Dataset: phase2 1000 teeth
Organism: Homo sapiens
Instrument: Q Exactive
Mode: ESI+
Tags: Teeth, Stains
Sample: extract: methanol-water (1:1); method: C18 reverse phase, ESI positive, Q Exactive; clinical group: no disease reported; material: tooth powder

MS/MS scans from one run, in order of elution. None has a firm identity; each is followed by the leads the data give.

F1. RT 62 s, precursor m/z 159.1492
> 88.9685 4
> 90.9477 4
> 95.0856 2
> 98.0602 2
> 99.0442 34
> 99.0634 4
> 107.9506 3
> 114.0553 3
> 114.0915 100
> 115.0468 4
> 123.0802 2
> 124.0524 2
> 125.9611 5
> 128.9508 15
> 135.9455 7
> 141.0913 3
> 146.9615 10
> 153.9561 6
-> Best ion formula, uncertain: C8H19N2O+.
Peak assignments: m/z 114.0915 C6H12NO+ (loss of C2H7N)

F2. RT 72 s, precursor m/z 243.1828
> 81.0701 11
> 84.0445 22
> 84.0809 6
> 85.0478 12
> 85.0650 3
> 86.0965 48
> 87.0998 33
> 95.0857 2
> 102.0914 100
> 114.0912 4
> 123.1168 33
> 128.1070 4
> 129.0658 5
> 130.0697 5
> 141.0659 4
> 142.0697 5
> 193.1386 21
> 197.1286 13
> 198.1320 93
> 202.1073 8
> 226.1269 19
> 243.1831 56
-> By mass alone: 129.0658 C5H9N2O2+, 123.1168 C9H15+, 102.0914 C5H12NO+, 86.0965 C5H12N+, 84.0809 C5H10N+, 84.0445 C4H6NO+, 81.0701 C6H9+. Formula: undetermined. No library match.

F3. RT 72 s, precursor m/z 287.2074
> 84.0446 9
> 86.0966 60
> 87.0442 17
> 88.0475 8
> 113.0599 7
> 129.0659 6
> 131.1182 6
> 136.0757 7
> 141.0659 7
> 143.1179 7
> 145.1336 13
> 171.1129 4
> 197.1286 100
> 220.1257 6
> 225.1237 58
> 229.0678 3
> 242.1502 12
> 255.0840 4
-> Mass differences fit C2H7N to 242.1502. Ranked ion formulas (unconfirmed): C13H27N4O3+ (score 0.77, explains 74%). The first would be C13H26N4O3 as [M+H]+. Under C13H27N4O3+: main product ions: 242.1502 C11H20N3O3+, 197.1286 C10H17N2O2+, 145.1336 C7H17N2O+, 143.1179 C7H15N2O+, 141.0659 C6H9N2O2+, 136.0757 C8H10NO+, 131.1182 C6H15N2O+, 129.0659 C5H9N2O2+, 113.0599 C6H9O2+, 87.0442 C4H7O2+, 86.0966 C5H12N+, 84.0446 C4H6NO+. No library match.

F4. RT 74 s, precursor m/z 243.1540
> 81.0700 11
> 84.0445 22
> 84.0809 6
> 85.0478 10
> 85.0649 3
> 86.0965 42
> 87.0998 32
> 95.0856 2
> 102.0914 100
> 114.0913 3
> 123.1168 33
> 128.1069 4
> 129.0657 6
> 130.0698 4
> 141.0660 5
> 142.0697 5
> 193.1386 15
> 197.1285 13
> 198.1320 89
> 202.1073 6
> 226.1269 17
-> Mass differences fit NH3 to 226.1269, CH3NO to 198.1320. By mass alone: 123.1168 C9H15+, 102.0914 C5H12NO+, 86.0965 C5H12N+, 84.0809 C5H10N+, 84.0445 C4H6NO+, 81.0700 C6H9+. Formula: undetermined. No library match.

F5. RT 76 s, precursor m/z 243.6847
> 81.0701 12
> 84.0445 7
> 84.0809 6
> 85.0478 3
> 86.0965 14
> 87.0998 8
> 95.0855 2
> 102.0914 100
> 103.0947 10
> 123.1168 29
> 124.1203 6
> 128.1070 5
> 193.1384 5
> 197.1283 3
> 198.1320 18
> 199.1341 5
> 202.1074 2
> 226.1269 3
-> Formula: undetermined. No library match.

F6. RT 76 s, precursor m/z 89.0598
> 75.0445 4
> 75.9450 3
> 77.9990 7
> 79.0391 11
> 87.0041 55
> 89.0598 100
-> Best ion formula, uncertain: C4H9O2+. A better scan would help confirm this.

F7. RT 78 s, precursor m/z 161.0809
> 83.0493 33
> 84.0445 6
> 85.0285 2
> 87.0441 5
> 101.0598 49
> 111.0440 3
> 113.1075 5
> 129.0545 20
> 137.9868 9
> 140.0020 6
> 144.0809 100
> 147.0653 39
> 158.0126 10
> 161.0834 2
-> Likely formula C7H12O4 ([M+H]+, ion C7H13O4+).
Peak assignments: m/z 83.0493 C5H7O+ (loss of C2H6O3) | m/z 87.0441 C4H7O2+ (loss of C3H6O2) | m/z 101.0598 C5H9O2+ (loss of C2H4O2) | m/z 129.0545 C6H9O3+ (loss of CH4O) | m/z 147.0653 C6H11O4+ (loss of CH2)
Chance of each structure for C7H12O4 [M+H]+: 3-methoxy-2,6-dioxabicyclo[3.2.1]octan-8-ol, COC1CC2OCC(O1)C2O (0.19) | 5-methoxy-2,3,3a,5,6,6a-hexahydrofuro[3,2-b]furan-3-ol, COC1CC2OCC(O)C2O1 (0.06) | (4-hydroxy-5-methyloxolan-2-yl) acetate, CC(=O)OC1CC(O)C(C)O1 (0.05) | 6-methoxy-2,3,3a,5,6,6a-hexahydrofuro[3,2-b]furan-3-ol, COC1COC2C(O)COC12 (0.03) | other (0.67)

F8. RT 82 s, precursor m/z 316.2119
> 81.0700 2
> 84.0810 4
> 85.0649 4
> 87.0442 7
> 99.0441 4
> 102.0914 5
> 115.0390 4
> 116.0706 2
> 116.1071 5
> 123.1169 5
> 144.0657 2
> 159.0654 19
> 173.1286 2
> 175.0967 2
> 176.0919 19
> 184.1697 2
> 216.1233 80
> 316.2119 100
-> Tentatively COC(=O)CCC(=O)OCCN1C(C)(C)CC(O)CC1(C)C (C16H29NO5, [M+H]+).
Peak assignments: m/z 84.0810 C5H10N+ | m/z 85.0649 C5H9O+ | m/z 87.0442 C4H7O2+ | m/z 99.0441 C5H7O2+ | m/z 102.0914 C5H12NO+ | m/z 115.0390 C5H7O3+ | m/z 116.1071 C6H14NO+ | m/z 123.1169 C9H15+ | m/z 159.0654 C7H11O4+ | m/z 176.0919 C7H14NO4+ | m/z 216.1233 C10H18NO4+ | m/z 316.2119 C16H30NO5+ precursor
Chance of each structure for C16H29NO5 [M+H]+: COC(=O)CCC(=O)OCCN1C(C)(C)CC(O)CC1(C)C (0.65) | C=C(CC(=O)OC)OOCCN1C(C)(C)CC(O)CC1(C)C (0.06) | COC(=O)CCC(=O)OCCN1C(C)(C)CCC(O)C1(C)C (0.03) | other (0.26)
